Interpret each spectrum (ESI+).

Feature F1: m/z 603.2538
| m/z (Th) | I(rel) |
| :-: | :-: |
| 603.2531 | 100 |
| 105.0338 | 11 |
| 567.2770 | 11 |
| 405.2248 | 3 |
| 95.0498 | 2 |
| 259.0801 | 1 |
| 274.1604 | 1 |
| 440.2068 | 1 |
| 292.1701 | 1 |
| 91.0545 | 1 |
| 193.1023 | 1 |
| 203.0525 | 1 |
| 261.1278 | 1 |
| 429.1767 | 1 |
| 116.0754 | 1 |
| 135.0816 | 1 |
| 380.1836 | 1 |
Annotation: Mass differences fit HCl to 567.2770. By mass alone: 95.0498 C6H7O+, 91.0545 C7H7+. No confident formula. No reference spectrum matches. CE 27.5.

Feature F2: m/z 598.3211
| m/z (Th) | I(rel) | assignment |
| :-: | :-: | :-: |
| 598.3226 | 100 | C30H48NO11+ precursor |
| 566.2957 | 6 | C29H44NO10+ (CH4O lost) |
| 85.0290 | 6 | C4H5O2+ |
| 69.0342 | 4 | C4H5O+ |
| 404.2433 | 3 | C23H34NO5+ |
| 98.0607 | 3 | C5H8NO+ |
| 372.2182 | 2 | C22H30NO4+ |
| 81.0343 | 2 | C5H5O+ |
| 97.0290 | 2 | C5H5O2+ |
| 61.0293 | 2 | C2H5O2+ |
| 93.0706 | 2 | C7H9+ |
| 91.0548 | 1 | C7H7+ |
| 71.0499 | 1 | C4H7O+ |
| 79.0550 | 1 | C6H7+ |
| 73.0292 | 1 | C3H5O2+ |
| 129.0701 | 1 | C10H9+ |
| 360.2188 | 1 | C21H30NO4+ |
| 80.0502 | 1 | C5H6N+ |
| 155.0859 | 1 | C12H11+ |
| 436.2702 | 1 | C24H38NO6+ |
| 57.0343 | 1 | C3H5O+ |
| 75.0448 | 1 | C3H7O2+ |
Annotation: Tentative composition C30H48NO11+. CE 27.5.

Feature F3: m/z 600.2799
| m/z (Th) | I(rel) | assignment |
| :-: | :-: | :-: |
| 600.2786 | 100 | C32H42NO10+ precursor |
| 105.0338 | 48 | C7H5O+ |
| 134.0964 | 46 | C9H12N+ |
| 540.2587 | 44 | C30H38NO8+ (C2H4O2 lost) |
| 452.2061 | 40 | C26H30NO6+ |
| 420.1801 | 31 | C25H26NO5+ |
| 95.0496 | 8 | C6H7O+ |
| 358.2008 | 7 | C21H28NO4+ |
| 508.2323 | 6 | C29H34NO7+ (C3H8O3 lost) |
| 158.0964 | 6 | C11H12N+ |
| 238.1218 | 6 | C16H16NO+ |
| 298.1441 | 6 | C18H20NO3+ |
| 480.2400 | 5 | C28H34NO6+ |
| 568.2515 | 5 |  |
| 266.1172 | 5 | C17H16NO2+ |
| 133.0886 | 4 |  |
| 388.1544 | 4 |  |
| 448.2117 | 3 | C27H30NO5+ |
| 330.1689 | 3 | C19H24NO4+ |
| 270.1478 | 2 |  |
| 541.2603 | 2 |  |
| 280.1329 | 2 | C18H18NO2+ |
Annotation: Tentative composition C32H42NO10+. CE 27.5.

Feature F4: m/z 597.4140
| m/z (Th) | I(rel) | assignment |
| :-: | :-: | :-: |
| 291.1950 | 100 | C18H27O3+ |
| 81.0704 | 93 | C6H9+ |
| 79.0548 | 64 | C6H7+ |
| 93.0703 | 47 | C7H9+ |
| 109.0650 | 43 | C7H9O+ |
| 91.0547 | 35 | C7H7+ |
| 597.4151 | 34 | C37H57O6+ precursor |
| 273.1845 | 33 | C18H25O2+ |
| 67.0549 | 31 | C5H7+ |
| 119.0856 | 28 | C9H11+ |
| 105.0702 | 23 | C8H9+ |
| 121.1012 | 22 | C9H13+ |
| 95.0859 | 18 | C7H11+ |
| 95.0495 | 18 | C6H7O+ |
| 55.0550 | 16 | C4H7+ |
| 107.0858 | 16 | C8H11+ |
| 145.1009 | 15 | C11H13+ |
| 131.0854 | 14 | C10H11+ |
| 117.0701 | 12 | C9H9+ |
| 83.0497 | 12 | C5H7O+ |
| 111.0443 | 11 | C6H7O2+ |
| 147.0805 | 11 | C10H11O+ |
Annotation: Tentative composition C37H57O6+. CE 27.5.

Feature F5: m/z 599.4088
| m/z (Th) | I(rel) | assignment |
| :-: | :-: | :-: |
| 221.1533 | 100 | C14H21O2+ |
| 599.4089 | 48 | C40H55O4+ precursor |
| 165.0910 | 46 | C10H13O2+ |
| 147.0803 | 20 | C10H11O+ |
| 119.0857 | 20 | C9H11+ |
| 105.0702 | 19 | C8H9+ |
| 93.0703 | 17 | C7H9+ |
| 247.1692 | 16 | C16H23O2+ |
| 203.1429 | 16 | C14H19O+ |
| 157.1011 | 13 | C12H13+ |
| 145.1010 | 13 | C11H13+ |
| 91.0547 | 12 | C7H7+ |
| 121.1013 | 11 | C9H13+ |
| 135.0804 | 11 | C9H11O+ |
| 95.0860 | 10 | C7H11+ |
| 123.0806 | 10 | C8H11O+ |
| 81.0705 | 10 | C6H9+ |
| 137.0962 | 10 | C9H13O+ |
| 107.0858 | 9 | C8H11+ |
| 151.0752 | 9 | C9H11O2+ |
| 133.1011 | 9 | C10H13+ |
| 183.1167 | 9 | C14H15+ |
Annotation: Tentative composition C40H55O4+. CE 27.5.

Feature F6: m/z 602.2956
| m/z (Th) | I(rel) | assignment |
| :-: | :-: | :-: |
| 602.2955 | 100 | C32H44NO10+ precursor |
| 105.0338 | 24 | C7H5O+ |
| 107.0494 | 8 | C7H7O+ |
| 95.0495 | 5 | C6H7O+ |
| 552.2596 | 5 | C31H38NO8+ (CH6O2 lost) |
| 129.0700 | 4 | C10H9+ |
| 58.0659 | 3 | C3H8N+ |
| 160.1118 | 3 | C11H14N+ |
| 167.0707 | 3 | C9H11O3+ |
| 121.0888 | 2 |  |
| 186.1279 | 2 | C13H16N+ |
| 158.0965 | 2 | C11H12N+ |
| 91.0546 | 2 | C7H7+ |
| 141.0695 | 2 | C11H9+ |
| 430.2224 | 2 | C24H32NO6+ |
| 448.2309 | 2 |  |
| 182.1179 | 2 | C10H16NO2+ |
| 131.0854 | 2 | C10H11+ |
| 122.0966 | 1 | C8H12N+ |
| 79.0550 | 1 | C6H7+ |
| 416.2081 | 1 | C23H30NO6+ |
| 155.0855 | 1 | C12H11+ |
Annotation: Tentative composition C32H44NO10+. CE 27.5.

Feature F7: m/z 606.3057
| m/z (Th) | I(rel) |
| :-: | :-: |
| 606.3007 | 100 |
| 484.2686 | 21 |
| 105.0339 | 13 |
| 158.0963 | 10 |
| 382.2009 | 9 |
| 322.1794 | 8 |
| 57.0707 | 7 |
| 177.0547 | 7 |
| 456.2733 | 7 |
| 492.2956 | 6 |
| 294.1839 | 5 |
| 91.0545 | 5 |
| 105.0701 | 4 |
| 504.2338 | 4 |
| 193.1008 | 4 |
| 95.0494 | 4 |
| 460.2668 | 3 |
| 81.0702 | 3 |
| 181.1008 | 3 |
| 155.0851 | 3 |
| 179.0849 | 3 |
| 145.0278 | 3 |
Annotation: By mass alone: 158.0963 C11H12N+, 155.0851 C12H11+, 105.0701 C8H9+, 95.0494 C6H7O+, 91.0545 C7H7+, 81.0702 C6H9+. Candidate ion formulas, none certain: C35H44NO8+ (score 0.40, explains 87%); C28H49NO11P+ (score 0.11, explains 94%). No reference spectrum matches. CE 27.5.

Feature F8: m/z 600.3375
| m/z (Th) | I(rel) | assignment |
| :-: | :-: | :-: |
| 600.3373 | 100 | C30H50NO11+ precursor |
| 406.2588 | 12 | C23H36NO5+ |
| 438.2859 | 10 | C24H40NO6+ |
| 85.0290 | 6 | C4H5O2+ |
| 360.2164 | 5 | C21H30NO4+ |
| 69.0342 | 4 | C4H5O+ |
| 522.2706 | 4 | C27H40NO9+ (C3H10O2 lost) |
| 388.2482 | 4 | C23H34NO4+ |
| 568.3106 | 3 | C29H46NO10+ (CH4O lost) |
| 374.2312 | 3 |  |
| 72.0815 | 2 | C4H10N+ |
| 81.0705 | 2 | C6H9+ |
| 510.2684 | 2 | C26H40NO9+ (C4H10O2 lost) |
| 348.2172 | 2 | C20H30NO4+ |
| 97.0287 | 2 | C5H5O2+ |
| 79.0548 | 2 | C6H7+ |
| 99.0807 | 2 | C6H11O+ |
| 58.0658 | 2 | C3H8N+ |
| 85.0655 | 1 | C5H9O+ |
| 304.1915 | 1 | C18H26NO3+ |
| 318.2069 | 1 | C19H28NO3+ |
| 73.0292 | 1 | C3H5O2+ |
Annotation: Tentative composition C30H50NO11+. CE 27.5.

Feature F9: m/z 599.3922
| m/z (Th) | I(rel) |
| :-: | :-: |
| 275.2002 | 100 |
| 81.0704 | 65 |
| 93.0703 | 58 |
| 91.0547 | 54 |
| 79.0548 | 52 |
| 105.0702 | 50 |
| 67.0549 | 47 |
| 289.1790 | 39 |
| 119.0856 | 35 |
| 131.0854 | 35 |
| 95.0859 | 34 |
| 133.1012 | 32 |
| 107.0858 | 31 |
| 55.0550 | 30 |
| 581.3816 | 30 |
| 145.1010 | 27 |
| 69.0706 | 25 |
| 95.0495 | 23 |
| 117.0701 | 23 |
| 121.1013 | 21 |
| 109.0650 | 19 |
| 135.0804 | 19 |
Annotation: Mass differences fit H2O to 581.3816. Candidate ion formulas, none certain: C36H55O7+ (score 0.58, explains 96%); C34H56NaO7+ (score 0.29, explains 100%); C31H55N2O9+ (score 0.10, explains 100%). The first would be C36H54O7 as [M+H]+. If C36H55O7+: fragments: 289.1790 C18H25O3+, 275.2002 C18H27O2+, 145.1010 C11H13+, 135.0804 C9H11O+, 133.1012 C10H13+, 131.0854 C10H11+, 121.1013 C9H13+, 119.0856 C9H11+, 117.0701 C9H9+, 109.0650 C7H9O+, 107.0858 C8H11+, 105.0702 C8H9+, 95.0859 C7H11+, 95.0495 C6H7O+, 93.0703 C7H9+, 91.0547 C7H7+, 81.0704 C6H9+, 79.0548 C6H7+, 69.0706 C5H9+, 67.0549 C5H7+, 55.0550 C4H7+. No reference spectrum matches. CE 27.5.

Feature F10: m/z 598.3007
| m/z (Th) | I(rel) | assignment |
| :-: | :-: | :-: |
| 598.2996 | 100 | C33H44NO9+ precursor |
| 458.2533 | 20 | C26H36NO6+ |
| 356.2219 | 16 | C22H30NO3+ |
| 105.0338 | 14 | C7H5O+ |
| 338.2112 | 11 | C22H28NO2+ |
| 580.2899 | 9 | C33H42NO8+ (H2O lost) |
| 58.0660 | 9 | C3H8N+ |
| 111.0806 | 7 | C7H11O+ |
| 434.2903 | 6 | C25H40NO5+ |
| 402.2642 | 6 | C24H36NO4+ |
| 398.2320 | 5 | C24H32NO4+ |
| 476.2628 | 5 | C26H38NO7+ |
| 95.0495 | 4 | C6H7O+ |
| 320.2014 | 4 | C22H26NO+ |
| 81.0704 | 3 | C6H9+ |
| 91.0547 | 3 | C7H7+ |
| 105.0700 | 3 | C8H9+ |
| 79.0546 | 3 | C6H7+ |
| 193.1014 | 3 | C15H13+ |
| 247.1115 | 3 | C18H15O+ |
| 374.2336 | 3 | C22H32NO4+ |
| 72.0814 | 3 | C4H10N+ |
Annotation: Tentative composition C33H44NO9+. CE 27.5.
Chance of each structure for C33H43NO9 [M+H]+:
  CCN1CC2(COC)CCC(OC)C34C5CC6(O)C(OC)C(OC(C)=O)C(=CC(OC13)C24)C5C6OC(=O)c1ccccc1, p=13%
  CCN1CC2(C)CCC(OC)C34C2C(OC(C)=O)C2(OCOC25CC(OC)C2CC3(O)C5C2OC(=O)c2ccccc2)C14, p=9%
  CCN1CC2(COC)C(O)CC(OC)C34C1C(C(O)C23)C1(CC)C(O)C(OC)C2(O)C3=C2C4(OC(=O)c2ccccc2)C31, p=7%
  not listed, p=71%

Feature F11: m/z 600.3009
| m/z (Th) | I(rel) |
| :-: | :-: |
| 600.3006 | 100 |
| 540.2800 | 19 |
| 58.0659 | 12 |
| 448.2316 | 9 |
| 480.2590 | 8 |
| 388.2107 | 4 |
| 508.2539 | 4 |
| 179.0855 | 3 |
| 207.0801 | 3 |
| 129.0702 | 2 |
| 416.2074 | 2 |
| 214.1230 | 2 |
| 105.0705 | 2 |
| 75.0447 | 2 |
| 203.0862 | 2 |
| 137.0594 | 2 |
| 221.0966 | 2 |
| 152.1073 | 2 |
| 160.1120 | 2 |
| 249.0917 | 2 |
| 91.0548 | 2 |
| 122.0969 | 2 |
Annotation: Mass differences fit C2H4O2 to 540.2800. By mass alone: 160.1120 C11H14N+, 152.1073 C9H14NO+, 129.0702 C10H9+, 122.0969 C8H12N+, 105.0705 C8H9+, 91.0548 C7H7+, 75.0447 C3H7O2+. No confident formula. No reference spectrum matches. CE 27.5.

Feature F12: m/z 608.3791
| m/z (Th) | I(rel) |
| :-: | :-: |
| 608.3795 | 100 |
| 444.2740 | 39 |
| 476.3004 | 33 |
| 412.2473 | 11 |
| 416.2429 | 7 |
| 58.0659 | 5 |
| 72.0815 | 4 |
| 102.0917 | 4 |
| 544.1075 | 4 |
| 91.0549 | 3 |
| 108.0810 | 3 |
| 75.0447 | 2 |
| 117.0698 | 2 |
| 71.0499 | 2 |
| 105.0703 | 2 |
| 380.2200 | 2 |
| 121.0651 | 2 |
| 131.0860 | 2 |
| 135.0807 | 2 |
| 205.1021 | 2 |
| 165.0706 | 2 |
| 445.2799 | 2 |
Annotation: Candidate ion formulas, none certain: C33H54NO9+ (score 0.67, explains 96%). If C33H54NO9+: fragments: 476.3004 C27H42NO6+, 444.2740 C26H38NO5+, 416.2429 C24H34NO5+, 205.1021 C16H13+, 165.0706 C13H9+, 135.0807 C9H11O+, 131.0860 C10H11+, 121.0651 C8H9O+, 117.0698 C9H9+, 105.0703 C8H9+, 91.0549 C7H7+, 75.0447 C3H7O2+, 71.0499 C4H7O+. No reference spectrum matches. CE 27.5.

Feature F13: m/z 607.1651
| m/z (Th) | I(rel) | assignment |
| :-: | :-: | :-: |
| 287.0546 | 100 | C15H11O6+ |
| 115.0392 | 31 | C5H7O3+ |
| 55.0187 | 13 | C3H3O+ |
| 97.0288 | 12 | C5H5O2+ |
| 175.0600 | 11 | C7H11O5+ |
| 69.0342 | 8 | C4H5O+ |
| 433.1118 | 5 | C21H21O10+ |
| 85.0289 | 4 |  |
| 57.0343 | 3 |  |
| 288.0582 | 2 |  |
| 153.0180 | 2 |  |
| 61.0292 | 2 |  |
| 157.0496 | 2 |  |
| 87.0445 | 2 |  |
| 105.0339 | 1 |  |
| 121.0287 | 1 |  |
| 71.0134 | 1 |  |
| 165.0183 | 1 |  |
Annotation: Tentatively CC(=O)OC1C(CO)OC(Oc2c(-c3ccc(O)cc3)oc3cc(OC4OC(C)C(O)C(O)C4O)cc(O)c3c2=O)C1O or a related isomer (C28H30O15, [M+H]+). Class: Flavonoids. CE 27.5.

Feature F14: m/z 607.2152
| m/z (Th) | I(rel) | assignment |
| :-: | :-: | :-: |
| 607.2134 | 100 | C31H36NaO11+ precursor |
| 410.1328 | 8 | C21H23NaO7+• |
| 395.1104 | 3 | C20H20NaO7+ |
| 444.3325 | 2 |  |
| 177.0541 | 2 | C10H9O3+ |
| 60.0451 | 1 |  |
| 445.3336 | 1 |  |
| 81.0706 | 1 | C6H9+ |
| 95.0860 | 1 | C7H11+ |
| 138.0915 | 1 |  |
| 79.0549 | 1 | C6H7+ |
| 85.0289 | 1 | C4H5O2+ |
| 91.0547 | 1 | C7H7+ |
| 55.0549 | 1 | C4H7+ |
| 69.0706 | 1 | C5H9+ |
| 67.0548 | 1 | C5H7+ |
| 69.0342 | 1 | C4H5O+ |
| 81.0341 | 1 | C5H5O+ |
| 95.0496 | 1 | C6H7O+ |
| 105.0338 | 1 | C7H5O+ |
| 156.1024 | 1 |  |
| 426.3239 | 1 |  |
Annotation: Tentative composition C31H36NaO11+. CE 27.5.

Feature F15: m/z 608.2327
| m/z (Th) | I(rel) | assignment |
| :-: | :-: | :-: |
| 294.1246 | 100 | C19H18O3+• |
| 343.1535 | 94 | C20H23O5+ |
| 325.1428 | 72 | C20H21O4+ |
| 85.0290 | 57 | C4H5O2+ |
| 310.1196 | 56 | C19H18O4+• |
| 281.1169 | 48 | C18H17O3+ |
| 279.1012 | 46 | C18H15O3+ |
| 367.1535 | 39 | C22H23O5+ |
| 295.0963 | 35 | C18H15O4+ |
| 385.1635 | 30 | C22H25O6+ |
| 127.0389 | 29 | C6H7O3+ |
| 69.0342 | 24 | C4H5O+ |
| 81.0341 | 24 | C5H5O+ |
| 336.1347 | 23 | C21H20O4+• |
| 87.0082 | 23 | C3H3O3+ |
| 109.0287 | 21 | C6H5O2+ |
| 97.0288 | 21 | C5H5O2+ |
| 251.1065 | 19 | C17H15O2+ |
| 433.1651 | 18 | C26H25O6+ |
| 105.0187 | 17 | C3H5O4+ |
| 297.1111 | 15 |  |
| 312.1355 | 14 | C19H20O4+• |
Annotation: Tentative composition C29H38NO13+. CE 27.5.

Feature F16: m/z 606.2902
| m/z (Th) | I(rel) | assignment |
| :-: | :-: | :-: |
| 606.2896 | 100 | C31H44NO11+ precursor |
| 105.0338 | 25 | C7H5O+ |
| 556.2535 | 6 | C30H38NO9+ (CH6O2 lost) |
| 95.0496 | 5 | C6H7O+ |
| 524.2279 | 3 | C29H34NO8+ (C2H10O3 lost) |
| 129.0698 | 3 | C10H9+ |
| 170.0963 | 2 | C12H12N+ |
| 588.2807 | 2 | C31H42NO10+ (H2O lost) |
| 75.0447 | 2 | C3H7O2+ |
| 574.2632 | 2 | C30H40NO10+ (CH4O lost) |
| 94.0655 | 1 | C6H8N+ |
| 159.0800 | 1 | C11H11O+ |
| 128.0620 | 1 |  |
| 91.0547 | 1 | C7H7+ |
| 141.0693 | 1 | C11H9+ |
| 172.1119 | 1 | C12H14N+ |
| 179.0851 | 1 | C14H11+ |
| 77.0392 | 1 | C6H5+ |
| 155.0854 | 1 | C12H11+ |
| 221.0966 | 1 | C16H13O+ |
| 85.0290 | 1 |  |
| 131.0858 | 1 |  |
Annotation: Tentatively COCC12CN(C)C3C4C(OC)C1C3(C(OC)CC2O)C1(O)CC2(O)C(OC)C(O)C4(O)C1C2OC(=O)c1ccccc1 or a related isomer (C31H43NO11, [M+H]+). Class: Prenol lipids. CE 27.5.

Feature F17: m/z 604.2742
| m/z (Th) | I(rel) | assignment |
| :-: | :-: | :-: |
| 604.2743 | 100 | C31H42NO11+ precursor |
| 105.0338 | 58 | C7H5O+ |
| 544.2528 | 14 | C29H38NO9+ (C2H4O2 lost) |
| 95.0496 | 7 | C6H7O+ |
| 340.1537 | 6 | C20H22NO4+ |
| 526.2429 | 4 | C29H36NO8+ (C2H6O3 lost) |
| 484.2307 | 3 |  |
| 124.0757 | 2 |  |
| 508.2307 | 2 |  |
| 77.0392 | 2 |  |
| 91.0547 | 2 |  |
| 190.1224 | 2 |  |
| 117.0700 | 2 |  |
| 466.2232 | 1 |  |
| 108.0811 | 1 |  |
| 362.1962 | 1 |  |
| 482.2177 | 1 |  |
| 512.2266 | 1 |  |
| 53.0393 | 1 |  |
| 129.0701 | 1 |  |
| 205.1018 | 1 |  |
| 233.0961 | 1 |  |
Annotation: C31H42NO11+; most likely C31H41NO11 as [M+H]+. No structure assigned. CE 27.5.

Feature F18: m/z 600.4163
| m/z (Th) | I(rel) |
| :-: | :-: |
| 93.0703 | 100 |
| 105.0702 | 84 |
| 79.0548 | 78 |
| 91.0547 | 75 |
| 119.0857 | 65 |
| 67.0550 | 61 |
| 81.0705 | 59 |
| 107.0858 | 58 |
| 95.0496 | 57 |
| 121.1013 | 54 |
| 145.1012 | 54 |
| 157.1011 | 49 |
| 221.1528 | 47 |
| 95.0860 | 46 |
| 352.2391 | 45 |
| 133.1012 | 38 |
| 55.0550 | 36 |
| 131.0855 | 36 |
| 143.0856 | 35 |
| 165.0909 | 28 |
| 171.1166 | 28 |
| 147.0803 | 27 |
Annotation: By mass alone: 171.1166 C13H15+, 157.1011 C12H13+, 145.1012 C11H13+, 143.0856 C11H11+, 133.1012 C10H13+, 131.0855 C10H11+, 121.1013 C9H13+, 119.0857 C9H11+, 107.0858 C8H11+, 105.0702 C8H9+, 95.0860 C7H11+, 95.0496 C6H7O+, 93.0703 C7H9+, 91.0547 C7H7+, 81.0705 C6H9+, 79.0548 C6H7+, 67.0550 C5H7+. Candidate ion formulas, none certain: C36H59NO4P+ (score 0.10, explains 96%). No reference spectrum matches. CE 27.5.

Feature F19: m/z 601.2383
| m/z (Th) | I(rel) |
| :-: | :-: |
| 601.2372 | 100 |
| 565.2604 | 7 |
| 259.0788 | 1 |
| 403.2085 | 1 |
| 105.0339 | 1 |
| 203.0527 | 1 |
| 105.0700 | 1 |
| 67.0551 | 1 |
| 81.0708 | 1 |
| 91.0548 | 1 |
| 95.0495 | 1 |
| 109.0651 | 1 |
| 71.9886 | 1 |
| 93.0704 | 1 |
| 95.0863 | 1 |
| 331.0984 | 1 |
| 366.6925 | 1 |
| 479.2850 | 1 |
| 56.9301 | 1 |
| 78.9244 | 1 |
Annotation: By mass alone: 109.0651 C7H9O+, 105.0700 C8H9+, 95.0863 C7H11+, 95.0495 C6H7O+, 93.0704 C7H9+, 91.0548 C7H7+. No confident formula. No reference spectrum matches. CE 27.5.

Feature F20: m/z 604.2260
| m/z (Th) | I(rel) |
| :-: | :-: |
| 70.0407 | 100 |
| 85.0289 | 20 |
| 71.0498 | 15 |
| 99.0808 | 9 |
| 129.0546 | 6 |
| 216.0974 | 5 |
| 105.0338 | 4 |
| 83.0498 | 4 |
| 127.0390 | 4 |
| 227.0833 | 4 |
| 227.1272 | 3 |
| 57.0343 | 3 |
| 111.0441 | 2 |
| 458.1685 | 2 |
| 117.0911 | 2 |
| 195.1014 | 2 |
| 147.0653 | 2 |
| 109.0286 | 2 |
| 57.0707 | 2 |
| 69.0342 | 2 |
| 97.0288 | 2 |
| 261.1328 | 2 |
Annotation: By mass alone: 129.0546 C6H9O3+, 99.0808 C6H11O+, 85.0289 C4H5O2+, 71.0498 C4H7O+. No confident formula. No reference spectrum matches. CE 27.5.

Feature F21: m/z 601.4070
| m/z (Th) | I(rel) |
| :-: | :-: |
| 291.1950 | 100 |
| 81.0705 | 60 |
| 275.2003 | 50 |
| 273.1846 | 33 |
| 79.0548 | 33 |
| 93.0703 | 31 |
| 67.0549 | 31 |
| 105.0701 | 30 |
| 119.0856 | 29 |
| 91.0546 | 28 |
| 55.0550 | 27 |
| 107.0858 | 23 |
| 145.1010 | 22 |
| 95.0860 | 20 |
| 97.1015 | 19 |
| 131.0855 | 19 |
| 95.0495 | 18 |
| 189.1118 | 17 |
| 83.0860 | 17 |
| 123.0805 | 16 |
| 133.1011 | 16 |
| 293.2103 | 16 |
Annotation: By mass alone: 145.1010 C11H13+, 133.1011 C10H13+, 131.0855 C10H11+, 123.0805 C8H11O+, 119.0856 C9H11+, 107.0858 C8H11+, 105.0701 C8H9+, 97.1015 C7H13+, 95.0860 C7H11+, 95.0495 C6H7O+, 93.0703 C7H9+, 91.0546 C7H7+, 83.0860 C6H11+, 81.0705 C6H9+, 79.0548 C6H7+, 67.0549 C5H7+. Candidate ion formulas, none certain: C36H57O7+ (score 0.19, explains 95%). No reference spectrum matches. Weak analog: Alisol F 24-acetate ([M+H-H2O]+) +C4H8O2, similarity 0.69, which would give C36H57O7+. CE 27.5.

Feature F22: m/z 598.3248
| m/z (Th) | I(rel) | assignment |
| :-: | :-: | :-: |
| 81.0705 | 100 | C6H9+ |
| 263.2367 | 94 | C18H31O+ |
| 95.0859 | 87 | C7H11+ |
| 67.0550 | 84 | C5H7+ |
| 245.2261 | 71 | C18H29+ |
| 109.1014 | 46 | C8H13+ |
| 337.2735 | 40 | C21H37O3+ |
| 93.0703 | 38 | C7H9+ |
| 121.1013 | 33 | C9H13+ |
| 69.0706 | 31 | C5H9+ |
| 79.0548 | 30 | C6H7+ |
| 107.0857 | 29 | C8H11+ |
| 133.1011 | 28 | C10H13+ |
| 91.0547 | 27 | C7H7+ |
| 105.0701 | 25 | C8H9+ |
| 119.0856 | 25 | C9H11+ |
| 123.1169 | 23 | C9H15+ |
| 55.0551 | 21 | C4H7+ |
| 83.0861 | 19 | C6H11+ |
| 135.1165 | 17 | C10H15+ |
| 127.0388 | 15 | C6H7O3+ |
| 57.0708 | 14 | C4H9+ |
Annotation: A weak lead: SQMG 18:2, C27H48O11S, [M+NH4]+. CE 27.5.

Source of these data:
Species named by the depositors: Aconitum carmichaelii
MS platform: Q Exactive
Title: Reference metabolome of Aconitum carmichaelii, several tissues, redundant spectra removed
